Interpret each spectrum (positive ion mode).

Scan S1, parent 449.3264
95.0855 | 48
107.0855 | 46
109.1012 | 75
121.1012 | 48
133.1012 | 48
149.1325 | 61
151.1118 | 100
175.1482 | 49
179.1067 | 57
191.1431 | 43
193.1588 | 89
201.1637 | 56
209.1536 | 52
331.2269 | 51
Low-mass fragments fit 151.1118 C10H15O+, 149.1325 C11H17+, 133.1012 C10H13+, 121.1012 C9H13+, 109.1012 C8H13+, 107.0855 C8H11+, 95.0855 C7H11+. No formula scored well. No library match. Observed at 9.5 min.

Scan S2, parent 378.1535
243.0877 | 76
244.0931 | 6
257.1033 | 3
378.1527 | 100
No formula scored well. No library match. Observed at 9.4 min.

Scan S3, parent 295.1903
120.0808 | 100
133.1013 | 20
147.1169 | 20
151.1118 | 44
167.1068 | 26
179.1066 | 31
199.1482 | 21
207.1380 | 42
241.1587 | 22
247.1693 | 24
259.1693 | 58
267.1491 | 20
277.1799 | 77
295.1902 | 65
Precursor loses H2O to 277.1799, 2 H2O to 259.1693, 3 H2O to 241.1587. Low-mass fragments fit 167.1068 C10H15O2+, 151.1118 C10H15O+, 147.1169 C11H15+, 133.1013 C10H13+, 120.0808 C8H10N+. No formula scored well. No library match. Observed at 9.5 min.

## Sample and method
Sample origin: Micromonospora chokoriensis
MS platform: Q Exactive
Sample metadata: medium: A1 agar; extract: Bligh and Dyer extraction, lower layer, methanol reconstituted; method: Q Exactive
Project: Micromonospora DesFerrioxamines
